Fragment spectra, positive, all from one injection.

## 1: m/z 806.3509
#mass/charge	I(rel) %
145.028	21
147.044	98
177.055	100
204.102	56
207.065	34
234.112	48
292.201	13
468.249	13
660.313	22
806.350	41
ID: Ion C42H52N3O13+, likely [M+H]+ of C42H51N3O13; structure open. A better scan would help confirm this. Confidence 0.82. Eluted at 169 s.

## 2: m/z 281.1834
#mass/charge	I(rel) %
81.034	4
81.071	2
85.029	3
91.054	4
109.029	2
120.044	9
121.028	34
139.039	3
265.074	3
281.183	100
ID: [M+Na]+ of C13H26N2O3; probably Leu-leu-ome, COC(=O)C(CC(C)C)NC(=O)C(N)CC(C)C or a near isomer. Likely class: Carboxylic acids and derivatives. This ion alone may not settle the call. Confidence 0.72. Eluted at 158 s.

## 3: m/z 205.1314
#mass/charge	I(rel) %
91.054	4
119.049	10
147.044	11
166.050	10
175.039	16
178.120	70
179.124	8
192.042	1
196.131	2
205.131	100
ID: Ion formula probably C10H18N2NaO+. Confidence 0.64. Eluted at 172 s.

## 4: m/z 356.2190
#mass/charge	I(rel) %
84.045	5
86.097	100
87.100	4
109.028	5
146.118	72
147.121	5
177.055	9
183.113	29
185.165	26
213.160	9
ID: Fragment formulas: 213.160 C11H21N2O2+, 185.165 C10H21N2O+, 183.113 C9H15N2O2+, 177.055 C10H9O3+, 146.118 C7H16NO2+, 86.097 C5H12N+. Ion formula probably C17H30N3O5+. Confidence 0.61. Eluted at 176 s.
Ranked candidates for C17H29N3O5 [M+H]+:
CCC(C)C(NC(=O)C(NC(=O)C1CCC(=O)N1)C(C)C)C(=O)OC (in silico) 0.06
COC(=O)C(CC(C)C)NC(=O)C(NC(=O)C1CCC(=O)N1)C(C)C (in silico) 0.04
none of these 0.90

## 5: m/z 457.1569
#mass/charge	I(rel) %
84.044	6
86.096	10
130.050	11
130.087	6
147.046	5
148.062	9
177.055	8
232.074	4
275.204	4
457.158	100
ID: Ion formula probably C21H26N2NaO8+. This ion alone may not settle the call. Confidence 0.70. Eluted at 171 s.

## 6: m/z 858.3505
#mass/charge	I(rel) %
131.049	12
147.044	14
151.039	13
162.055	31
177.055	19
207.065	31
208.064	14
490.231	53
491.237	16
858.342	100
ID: Unknown. Eluted at 165 s.

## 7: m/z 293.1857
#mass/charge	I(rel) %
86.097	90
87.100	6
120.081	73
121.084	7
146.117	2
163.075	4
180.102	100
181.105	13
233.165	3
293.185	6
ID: Fragment formulas: 180.102 C10H14NO2+, 120.081 C8H10N+, 86.097 C5H12N+. [M+H]+ of C16H24N2O3; probably COC(=O)C(Cc1ccccc1)NC(=O)C(N)CC(C)C or a near isomer. Likely class: Carboxylic acids and derivatives. Confidence 0.70. Eluted at 168 s.
Ranked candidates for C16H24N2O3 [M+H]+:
COC(=O)C(Cc1ccccc1)NC(=O)C(N)CC(C)C 0.70
none of these 0.30

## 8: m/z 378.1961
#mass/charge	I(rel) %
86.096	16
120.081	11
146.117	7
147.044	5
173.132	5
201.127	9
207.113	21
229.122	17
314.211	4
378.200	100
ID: Low-mass fragments fit 173.132 C13H17+, 120.081 C8H10N+, 86.096 C5H12N+. Possible markers: 120.081 (phenylalanine immonium), 86.096 (leucine or isoleucine immonium). Eluted at 176 s.

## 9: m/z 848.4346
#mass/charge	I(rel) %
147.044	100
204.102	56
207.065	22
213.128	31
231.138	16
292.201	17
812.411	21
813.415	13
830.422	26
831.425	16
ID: Precursor loses H2O to 830.422, 2 H2O to 812.411. Eluted at 167 s.

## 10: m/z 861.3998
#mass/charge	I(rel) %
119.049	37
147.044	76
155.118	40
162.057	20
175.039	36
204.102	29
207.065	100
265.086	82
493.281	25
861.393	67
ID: Not annotated. Eluted at 166 s.

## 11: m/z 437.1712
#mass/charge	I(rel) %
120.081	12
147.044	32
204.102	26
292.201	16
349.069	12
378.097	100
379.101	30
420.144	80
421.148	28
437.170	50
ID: Ranked ion formulas (unconfirmed): C24H25N2O6+, score 0.75; C22H27ClN4NaO2+, score 0.11; C16H31N4O6P2+, score 0.09. Assuming C24H25N2O6+: main product ions: 420.144 C24H22NO6+, 378.097 C21H16NO6+, 204.102 C12H14NO2+, 147.044 C9H7O2+. Precursor loses NH3 to 420.144, C3H9N to 378.097. Eluted at 174 s.

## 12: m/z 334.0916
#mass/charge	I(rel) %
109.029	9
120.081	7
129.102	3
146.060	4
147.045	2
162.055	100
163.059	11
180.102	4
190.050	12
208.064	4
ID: Peaks explained: 190.050 C10H8NO3+, 162.055 C9H8NO2+. Ion formula probably C16H16NO7+. Confidence 0.64. Eluted at 156 s.

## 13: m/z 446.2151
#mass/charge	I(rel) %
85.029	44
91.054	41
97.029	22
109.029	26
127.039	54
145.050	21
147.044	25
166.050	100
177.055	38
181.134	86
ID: Ranked ion formulas (unconfirmed): C19H32N3O9+, score 0.34. Low-mass fragments fit 109.029 C6H5O2+, 91.054 C7H7+, 85.029 C4H5O2+. Possible markers: 91.054 (benzyl or tropylium). Eluted at 161 s.

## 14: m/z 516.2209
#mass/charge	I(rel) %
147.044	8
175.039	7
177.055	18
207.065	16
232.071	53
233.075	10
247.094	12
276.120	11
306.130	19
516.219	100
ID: Fragment formulas: 306.130 C14H21NNaO5+, 207.065 C11H11O4+, 177.055 C10H9O3+. Likely COc1cc(C(NCCO)C(CO)Oc2c(OC)cc(C=CCO)cc2OC)cc(OC)c1OC (C25H35NO9, [M+Na]+). Confidence 0.72. Eluted at 169 s.
Ranked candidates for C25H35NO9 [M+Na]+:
COc1cc(C(NCCO)C(CO)Oc2c(OC)cc(C=CCO)cc2OC)cc(OC)c1OC 0.72
none of these 0.28

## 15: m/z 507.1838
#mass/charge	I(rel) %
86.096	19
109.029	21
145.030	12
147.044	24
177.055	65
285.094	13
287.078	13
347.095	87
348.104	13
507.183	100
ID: Low-mass fragments fit 109.029 C6H5O2+, 86.096 C5H12N+. Possible markers: 86.096 (leucine or isoleucine immonium). Eluted at 167 s.

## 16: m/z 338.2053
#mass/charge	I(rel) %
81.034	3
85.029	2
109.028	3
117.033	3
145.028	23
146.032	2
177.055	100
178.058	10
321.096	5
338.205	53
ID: Ion C15H29N3NaO4+, likely [M+Na]+ of C15H29N3O4; structure open. This ion alone may not settle the call. Confidence 0.82. Eluted at 166 s.

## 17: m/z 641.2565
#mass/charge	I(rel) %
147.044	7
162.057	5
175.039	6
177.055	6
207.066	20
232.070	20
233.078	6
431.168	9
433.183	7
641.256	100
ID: Ion formula probably C29H41N2O14+. This ion alone may not settle the call. Confidence 0.67. Eluted at 173 s.

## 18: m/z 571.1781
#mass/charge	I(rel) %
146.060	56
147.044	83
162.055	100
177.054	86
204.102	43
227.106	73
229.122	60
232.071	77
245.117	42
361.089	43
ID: No confident match or formula. Eluted at 173 s.

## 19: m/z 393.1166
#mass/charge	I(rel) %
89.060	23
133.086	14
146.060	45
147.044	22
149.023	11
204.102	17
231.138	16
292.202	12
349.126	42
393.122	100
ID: Ranked ion formulas (unconfirmed): C13H22N4O8P+, score 0.13. Precursor loses CO2 to 349.126. Low-mass fragments fit 89.060 C4H9O2+. Possible markers: 89.060 (polyethylene glycol unit). Eluted at 161 s.

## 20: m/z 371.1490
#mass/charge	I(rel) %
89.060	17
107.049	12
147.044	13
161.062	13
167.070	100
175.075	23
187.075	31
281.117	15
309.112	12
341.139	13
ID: Precursor loses CH2O to 341.139. Low-mass fragments fit 89.060 C4H9O2+. Possible markers: 89.060 (polyethylene glycol unit). Eluted at 158 s.

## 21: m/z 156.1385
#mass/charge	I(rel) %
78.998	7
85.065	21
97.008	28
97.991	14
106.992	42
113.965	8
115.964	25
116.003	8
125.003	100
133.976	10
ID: Composition C9H18NO+; not identified further. Possibly formed in the source. Much of the strong signal is not assigned to this ion. Eluted at 173 s.

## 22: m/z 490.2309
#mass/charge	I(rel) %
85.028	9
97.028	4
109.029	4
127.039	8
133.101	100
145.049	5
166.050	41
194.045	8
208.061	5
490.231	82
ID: Ion C26H33N3NaO5+, likely [M+Na]+ of C26H33N3O5; structure open. A better scan would help confirm this. Confidence 0.74. Eluted at 158 s.
Ranked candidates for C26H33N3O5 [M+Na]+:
COc1cc(C=CC(=O)N(CCCCN)CCCNC(=O)C=Cc2ccc(O)cc2)ccc1O 0.06
COc1cc(C=CC(=O)N(CCCN)CCCCNC(=O)C=Cc2ccc(O)cc2)ccc1O 0.04
COc1cc(C=CC(=O)N(CCCCNCCCN)C(=O)C=Cc2ccc(O)cc2)ccc1O (in silico) 0.03
COc1cc(C=CC(=O)NCCCCN(CCCN)C(=O)C=Cc2ccc(O)cc2)ccc1O 0.03
COc1cc(C=CC(=O)NCCCN(CCCCN)C(=O)C=Cc2ccc(O)cc2)ccc1O 0.03
none of these 0.81

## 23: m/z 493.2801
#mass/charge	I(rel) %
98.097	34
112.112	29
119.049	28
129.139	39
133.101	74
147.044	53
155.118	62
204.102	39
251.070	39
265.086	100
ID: Low-mass fragments fit 133.101 C10H13+, 129.139 C7H17N2+, 98.097 C6H12N+. Eluted at 163 s.

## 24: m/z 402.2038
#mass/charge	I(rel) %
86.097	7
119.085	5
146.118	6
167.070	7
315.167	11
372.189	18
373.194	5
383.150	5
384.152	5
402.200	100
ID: Low-mass fragments fit 119.085 C9H11+, 86.097 C5H12N+. Possible markers: 86.097 (leucine or isoleucine immonium). Eluted at 175 s.

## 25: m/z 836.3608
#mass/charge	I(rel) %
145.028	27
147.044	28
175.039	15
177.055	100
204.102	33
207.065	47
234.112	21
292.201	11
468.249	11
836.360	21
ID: Ion C43H54N3O14+, likely [M+H]+ of C43H53N3O14; structure open. A better scan would help confirm this. Confidence 0.75. Eluted at 164 s.

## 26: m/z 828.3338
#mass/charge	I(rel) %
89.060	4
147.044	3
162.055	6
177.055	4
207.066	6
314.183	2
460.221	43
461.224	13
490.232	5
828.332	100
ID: Ion C42H51N3NaO13+, likely [M+Na]+ of C42H51N3O13; structure open. This ion alone may not settle the call. Confidence 0.83. Eluted at 164 s.

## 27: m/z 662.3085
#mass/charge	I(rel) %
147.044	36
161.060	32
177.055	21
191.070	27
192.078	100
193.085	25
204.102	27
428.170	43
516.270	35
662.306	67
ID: Ranked ion formulas (unconfirmed): C32H50NNaO10P+, score 0.23. Eluted at 176 s.

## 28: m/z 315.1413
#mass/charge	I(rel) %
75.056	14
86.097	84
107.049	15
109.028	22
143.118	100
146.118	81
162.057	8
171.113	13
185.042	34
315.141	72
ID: Ranked ion formulas (unconfirmed): C11H19N6O5+, score 0.18. Low-mass fragments fit 146.118 C7H16NO2+, 109.028 C6H5O2+, 86.097 C5H12N+. Possible markers: 86.097 (leucine or isoleucine immonium). Eluted at 161 s.

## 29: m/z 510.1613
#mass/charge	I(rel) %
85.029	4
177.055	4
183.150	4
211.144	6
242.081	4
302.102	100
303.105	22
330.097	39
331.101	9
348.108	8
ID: Fragments: 330.097 C17H16NO6+, 302.102 C16H16NO5+. Ion formula probably C23H28NO12+. Confidence 0.71. Eluted at 164 s.

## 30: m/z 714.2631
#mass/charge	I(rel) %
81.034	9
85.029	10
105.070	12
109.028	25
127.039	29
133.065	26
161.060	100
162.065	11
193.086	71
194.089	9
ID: Ion C32H44NO17+, likely [M+NH4]+ of C32H40O17; structure open. This ion alone may not settle the call. Confidence 0.83. Eluted at 167 s.

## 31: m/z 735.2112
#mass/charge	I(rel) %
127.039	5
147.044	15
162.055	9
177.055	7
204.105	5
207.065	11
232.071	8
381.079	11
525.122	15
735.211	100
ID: Low-mass fragments fit 127.039 C6H7O3+. Eluted at 163 s.

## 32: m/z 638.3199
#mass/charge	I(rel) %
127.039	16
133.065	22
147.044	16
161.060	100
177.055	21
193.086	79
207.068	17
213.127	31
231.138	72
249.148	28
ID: Low-mass fragments fit 127.039 C6H7O3+. Eluted at 175 s.

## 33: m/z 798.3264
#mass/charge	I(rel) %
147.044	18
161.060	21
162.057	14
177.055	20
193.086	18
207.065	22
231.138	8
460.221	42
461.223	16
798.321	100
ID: Unassigned. Eluted at 165 s.

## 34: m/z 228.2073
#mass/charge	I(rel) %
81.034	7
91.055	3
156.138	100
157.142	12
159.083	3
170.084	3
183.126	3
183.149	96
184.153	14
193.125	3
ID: Ion formula probably C12H26N3O+. A better scan would help confirm this. Confidence 0.84. Eluted at 172 s.

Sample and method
Source: Zea mays with Bacillus subtilis
Mass spectrometer: Q-Exactive
Preparation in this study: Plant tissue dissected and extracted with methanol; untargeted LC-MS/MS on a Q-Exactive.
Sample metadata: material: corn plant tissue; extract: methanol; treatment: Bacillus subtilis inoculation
Dataset: Corn-Bacillus Interaction V
Tags: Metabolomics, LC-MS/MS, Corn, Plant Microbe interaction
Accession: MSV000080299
